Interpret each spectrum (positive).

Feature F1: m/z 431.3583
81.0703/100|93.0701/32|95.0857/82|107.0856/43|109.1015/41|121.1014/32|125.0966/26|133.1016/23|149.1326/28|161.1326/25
Low-mass fragments fit 161.1326 C12H17+, 149.1326 C11H17+, 109.1015 C8H13+, 107.0856 C8H11+, 95.0857 C7H11+, 93.0701 C7H9+, 81.0703 C6H9+. RT = 7.5 min

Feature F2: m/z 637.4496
81.0703/18 <C6H9+>|93.0701/13 <C7H9+>|95.0859/20 <C7H11+>|105.0701/14 <C8H9+>|107.0856/20 <C8H11+>|109.1017/15 <C8H13+>|133.1014/15|151.1123/17 <C10H15O+>|619.4405/17|637.4480/100 <precursor>
Tentative composition C40H61O6+. RT = 7.0 min

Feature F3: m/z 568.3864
81.0702/35 <C6H9+>|93.0701/38 <C7H9+>|95.0856/39 <C7H11+>|107.0855/40 <C8H11+>|119.0857/48 <C9H11+>|125.0963/49|135.1170/33 <C10H15+>|145.1013/41|149.0600/100 <C9H9O2+>|167.1070/39 <C10H15O2+>
C31H54NO8+; most likely C31H50O8 as [M+NH4]+. No structure assigned. RT = 6.1 min

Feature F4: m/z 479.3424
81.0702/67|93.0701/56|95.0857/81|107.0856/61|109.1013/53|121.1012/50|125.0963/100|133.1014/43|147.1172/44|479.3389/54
Low-mass fragments fit 109.1013 C8H13+, 107.0856 C8H11+, 95.0857 C7H11+, 93.0701 C7H9+, 81.0702 C6H9+. RT = 6.0 min

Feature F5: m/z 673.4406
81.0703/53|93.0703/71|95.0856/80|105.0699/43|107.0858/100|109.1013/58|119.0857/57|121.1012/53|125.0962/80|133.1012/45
Low-mass fragments fit 119.0857 C9H11+, 109.1013 C8H13+, 107.0858 C8H11+, 105.0699 C8H9+, 95.0856 C7H11+, 93.0703 C7H9+, 81.0703 C6H9+. Ranked ion formulas (unconfirmed): C33H61N4O10+, score 0.08. RT = 5.9 min

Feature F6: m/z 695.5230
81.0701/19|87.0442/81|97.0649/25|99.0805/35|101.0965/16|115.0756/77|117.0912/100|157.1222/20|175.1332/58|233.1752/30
Low-mass fragments fit 117.0912 C6H13O2+, 115.0756 C6H11O2+, 101.0965 C6H13O+, 97.0649 C6H9O+, 87.0442 C4H7O2+, 81.0701 C6H9+. Ranked ion formulas (unconfirmed): C37H76O9P+, score 0.45; C39H71N2O8+, score 0.17. RT = 7.6 min

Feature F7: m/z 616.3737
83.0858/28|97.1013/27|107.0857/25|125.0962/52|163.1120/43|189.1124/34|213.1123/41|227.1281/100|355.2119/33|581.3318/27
Low-mass fragments fit 107.0857 C8H11+, 97.1013 C7H13+, 83.0858 C6H11+. RT = 5.3 min

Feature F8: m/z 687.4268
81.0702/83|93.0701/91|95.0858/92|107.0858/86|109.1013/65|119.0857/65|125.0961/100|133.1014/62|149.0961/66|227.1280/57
Ranked ion formulas (unconfirmed): C43H59O7+, score 0.76; C31H63N2O14+, score 0.11. The first would be C43H58O7 as [M+H]+. If C43H59O7+: fragments: 227.1280 C12H19O4+, 119.0857 C9H11+, 109.1013 C8H13+, 107.0858 C8H11+, 95.0858 C7H11+, 93.0701 C7H9+, 81.0702 C6H9+. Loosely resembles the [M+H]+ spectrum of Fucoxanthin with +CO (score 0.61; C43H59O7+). RT = 5.9 min

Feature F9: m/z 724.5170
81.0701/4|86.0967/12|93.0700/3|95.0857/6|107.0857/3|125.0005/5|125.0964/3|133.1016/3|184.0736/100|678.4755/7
Low-mass fragments fit 95.0857 C7H11+, 86.0967 C5H12N+. Ranked ion formulas (unconfirmed): C44H70NO7+, score 0.47. RT = 7.6 min

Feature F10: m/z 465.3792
81.0703/7 <C6H9+>|85.1015/29 <C6H13+>|89.0599/100|93.0699/6 <C7H9+>|95.0856/12 <C7H11+>|109.1014/11 <C8H13+>|121.1013/6|133.0862/48|177.1124/11|283.1757/10 <C12H27O7+>
Tentatively CCCCCCCCCCCCCOCCOCCOCCOCCOCCOCCO or a related isomer (C25H52O7, [M+H]+). RT = 6.6 min.
Structure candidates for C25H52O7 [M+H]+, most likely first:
CCCCCCCCCCOCC(C)OCC(C)OCC(C)OCCOCCOCCO (in silico): 0.09
CCCCCCCCCCOCCOCCOCCOCCOCCOCCOC(C)C: 0.08
CCCCCCCCCCCCCOCCOCCOCCOCCOCCOCCO: 0.07
CCCCCCCCCCCOCC(C)OCC(C)OCCOCCOCCOCCO (in silico): 0.03
none of these: 0.73

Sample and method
Instrument: Q Exactive
Sample metadata: run type: blank
Data set: Homechem LCMS data
Tags: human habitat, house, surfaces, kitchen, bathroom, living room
